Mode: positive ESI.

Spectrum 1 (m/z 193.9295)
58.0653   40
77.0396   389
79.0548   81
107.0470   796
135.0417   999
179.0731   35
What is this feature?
Formula: undetermined. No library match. Retention time: 896 s.

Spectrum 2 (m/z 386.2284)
69.0713   65
70.0669   274
86.0950   195
86.1005   49
144.1020   999 C7H14NO2+
211.0435   362
340.1019   145
Identity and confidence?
Best ion formula, uncertain: C18H32N3O6+. Confidence 0.68. Retention time: 909 s.

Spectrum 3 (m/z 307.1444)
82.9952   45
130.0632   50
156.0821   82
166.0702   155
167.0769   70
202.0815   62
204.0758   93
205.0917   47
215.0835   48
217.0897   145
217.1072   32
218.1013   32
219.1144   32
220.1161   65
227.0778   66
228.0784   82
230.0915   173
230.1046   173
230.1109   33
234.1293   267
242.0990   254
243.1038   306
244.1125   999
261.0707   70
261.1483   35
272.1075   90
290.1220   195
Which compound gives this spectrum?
Ranked ion formulas (unconfirmed): C19H19N2O2+ (42% of fragment height). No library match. Retention time: 897 s.

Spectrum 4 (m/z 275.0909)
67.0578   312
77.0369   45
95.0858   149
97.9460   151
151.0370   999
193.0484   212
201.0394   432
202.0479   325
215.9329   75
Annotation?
The ion is C15H15O5+. This scan alone may not settle the call. Much of the strong signal is not assigned to this ion. Retention time: 887 s.

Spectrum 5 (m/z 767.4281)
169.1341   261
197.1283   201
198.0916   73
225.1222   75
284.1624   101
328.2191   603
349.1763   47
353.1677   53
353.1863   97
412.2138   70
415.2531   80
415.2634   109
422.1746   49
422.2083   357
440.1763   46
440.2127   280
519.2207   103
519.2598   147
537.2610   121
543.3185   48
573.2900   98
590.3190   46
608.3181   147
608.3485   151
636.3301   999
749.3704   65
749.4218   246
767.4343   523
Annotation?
Mass differences fit H2O to 749.4218. Low-mass fragments fit 169.1341 C9H17N2O+. Formula: undetermined. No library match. Retention time: 890 s.

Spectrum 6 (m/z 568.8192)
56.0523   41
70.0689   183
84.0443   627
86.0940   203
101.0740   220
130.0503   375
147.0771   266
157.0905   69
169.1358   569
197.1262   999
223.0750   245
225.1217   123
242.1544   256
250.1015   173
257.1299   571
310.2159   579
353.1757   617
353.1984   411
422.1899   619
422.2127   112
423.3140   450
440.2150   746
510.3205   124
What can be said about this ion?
Low-mass fragments fit 130.0503 C5H8NO3+, 84.0443 C4H6NO+. Commonly read as 84.0443 (glutamate or glutamine fragment), though other structures fit. Formula: undetermined. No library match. Retention time: 895 s.

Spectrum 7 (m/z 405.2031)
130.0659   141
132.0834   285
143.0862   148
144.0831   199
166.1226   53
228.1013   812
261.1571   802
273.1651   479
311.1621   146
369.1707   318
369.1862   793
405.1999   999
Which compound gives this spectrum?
Low-mass fragments fit 143.0862 C11H11+, 130.0659 C9H8N+. Commonly read as 130.0659 (indole methylene), though other structures fit. Formula: undetermined. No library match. Retention time: 903 s.

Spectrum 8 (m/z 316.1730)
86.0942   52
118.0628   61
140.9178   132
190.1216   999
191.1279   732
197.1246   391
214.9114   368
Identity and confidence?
Best ion formula, uncertain: C18H23N2O3+. What was isolated is the M+1 isotope of that ion. Retention time: 884 s.

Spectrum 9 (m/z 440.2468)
105.0676   68
119.0816   36
133.1066   76
135.0734   115
147.0835   80 C7H15OS+
173.1336   87 C13H17+
175.1514   393 C10H23S+
255.2070   211
265.1107   108 C11H21O5S+
265.1976   161 C17H29S+
283.2012   333
297.1889   171 C17H29O2S+
301.2060   999
301.2238   860
Which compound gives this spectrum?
[M+H]+ of C23H37NO5S; a weak lead is LTE4, CCCCCC=CCC=CC=CC=CC(SCC(N)C(=O)O)C(O)CCCC(=O)O or something close to it. Confidence 0.63. Retention time: 885 s.
Possible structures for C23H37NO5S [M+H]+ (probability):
- LTE4, CCCCCC=CCC=CC=CC=CC(SCC(N)C(=O)O)C(O)CCCC(=O)O: 0.43
- not listed: 0.57

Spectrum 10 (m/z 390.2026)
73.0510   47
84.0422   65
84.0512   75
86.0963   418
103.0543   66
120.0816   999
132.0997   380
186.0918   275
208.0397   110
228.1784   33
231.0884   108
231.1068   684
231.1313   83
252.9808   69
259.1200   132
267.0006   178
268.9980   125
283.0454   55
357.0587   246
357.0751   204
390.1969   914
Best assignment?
Low-mass fragments fit 120.0816 C8H10N+, 103.0543 C8H7+, 86.0963 C5H12N+. Commonly read as 120.0816 (phenylalanine immonium), 86.0963 (leucine or isoleucine immonium), though other structures fit. Formula: undetermined. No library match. Retention time: 905 s.

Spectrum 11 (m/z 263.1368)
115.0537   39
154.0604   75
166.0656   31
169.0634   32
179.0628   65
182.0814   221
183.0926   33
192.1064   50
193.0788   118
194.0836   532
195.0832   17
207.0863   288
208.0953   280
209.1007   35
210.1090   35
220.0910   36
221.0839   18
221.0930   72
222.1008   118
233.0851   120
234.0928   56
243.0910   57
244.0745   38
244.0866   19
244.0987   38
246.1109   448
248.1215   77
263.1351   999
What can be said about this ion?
Mass differences fit NH3 to 246.1109. Low-mass fragments fit 115.0537 C9H7+. Formula: undetermined. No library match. Retention time: 887 s.

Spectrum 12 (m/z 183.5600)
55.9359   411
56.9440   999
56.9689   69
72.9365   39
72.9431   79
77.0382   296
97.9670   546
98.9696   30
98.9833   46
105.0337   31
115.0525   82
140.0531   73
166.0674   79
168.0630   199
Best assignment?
Reads as inorganic or metal-containing ion. Confidence 0.65. Retention time: 883 s.

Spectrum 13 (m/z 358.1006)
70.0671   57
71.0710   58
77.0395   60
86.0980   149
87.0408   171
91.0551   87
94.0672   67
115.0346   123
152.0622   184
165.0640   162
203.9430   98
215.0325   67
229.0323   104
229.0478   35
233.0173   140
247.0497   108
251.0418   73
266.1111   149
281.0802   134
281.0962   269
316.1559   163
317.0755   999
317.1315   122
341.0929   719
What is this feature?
Low-mass fragments fit 91.0551 C7H7+, 77.0395 C6H5+. Formula: undetermined. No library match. Retention time: 913 s.

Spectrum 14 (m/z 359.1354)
118.0352   90
156.0532   277 C6H8N2O3+•
157.0592   177 C4H10N2NaO3+
157.0650   270 C11H9O+
168.0560   252
169.0634   252 C10H10NaO+
170.0733   109 C12H10O+•
171.0603   145
172.0196   145
184.0534   113
197.0595   280 C13H9O2+
197.1286   117
198.0648   849 C11H11NaO2+•
200.8674   39
214.0649   943
223.1089   41
230.0531   42
242.0606   283
267.0551   136
271.1632   183
295.0811   143
297.0996   445 C18H14N2NaO+
313.1280   321
313.1418   147
318.0663   99
341.1223   999
342.0851   131
359.1407   315 C20H20N2NaO3+ precursor
Identity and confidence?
Best ion formula, uncertain: C20H20N2NaO3+. Another ion of the same compound would help confirm this. Confidence 0.61. Retention time: 881 s.

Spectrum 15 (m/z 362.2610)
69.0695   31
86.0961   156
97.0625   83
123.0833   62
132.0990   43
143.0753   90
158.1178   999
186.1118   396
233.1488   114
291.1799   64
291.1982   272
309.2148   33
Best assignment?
Low-mass fragments fit 158.1178 C8H16NO2+, 86.0961 C5H12N+. Commonly read as 86.0961 (leucine or isoleucine immonium), though other structures fit. Formula: undetermined. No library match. Retention time: 891 s.

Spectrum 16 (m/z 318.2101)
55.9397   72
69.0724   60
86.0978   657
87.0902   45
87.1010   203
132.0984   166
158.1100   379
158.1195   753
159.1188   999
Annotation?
Best ion formula, uncertain: C15H29N2O5+. What was isolated is the M+1 isotope of that ion. Retention time: 891 s.

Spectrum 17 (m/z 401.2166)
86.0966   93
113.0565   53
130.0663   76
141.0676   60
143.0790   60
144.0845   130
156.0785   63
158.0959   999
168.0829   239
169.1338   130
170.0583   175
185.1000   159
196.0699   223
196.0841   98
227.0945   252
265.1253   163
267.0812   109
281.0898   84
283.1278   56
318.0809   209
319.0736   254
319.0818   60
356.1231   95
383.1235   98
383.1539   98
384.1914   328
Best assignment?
Mass differences fit NH3 to 384.1914. Low-mass fragments fit 158.0959 C11H12N+, 86.0966 C5H12N+. Formula: undetermined. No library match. Retention time: 913 s.

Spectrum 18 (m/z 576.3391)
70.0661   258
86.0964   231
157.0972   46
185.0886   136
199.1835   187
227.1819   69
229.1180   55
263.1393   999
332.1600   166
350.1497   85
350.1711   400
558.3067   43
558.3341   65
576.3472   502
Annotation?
Low-mass fragments fit 86.0964 C5H12N+, 70.0661 C4H8N+. Commonly read as 86.0964 (leucine or isoleucine immonium), 70.0661 (proline immonium), though other structures fit. Formula: undetermined. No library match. Retention time: 909 s.

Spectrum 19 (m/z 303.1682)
69.0707   52 C5H9+
86.0967   483 C5H12N+
90.0541   36
118.0853   217
158.1180   999 C8H16NO2+
183.0659   34
303.1671   228 C15H24N2NaO3+ precursor
Identity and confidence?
Best ion formula, uncertain: C15H24N2NaO3+. Class: Carboxylic acids and derivatives. Another ion of the same compound would help confirm this. Confidence 0.89. Retention time: 880 s.

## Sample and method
Source given for the study: vinegar
Instrument: Agilent 5977B,  TripleTOF5600
Material: commercial vinegar
Project: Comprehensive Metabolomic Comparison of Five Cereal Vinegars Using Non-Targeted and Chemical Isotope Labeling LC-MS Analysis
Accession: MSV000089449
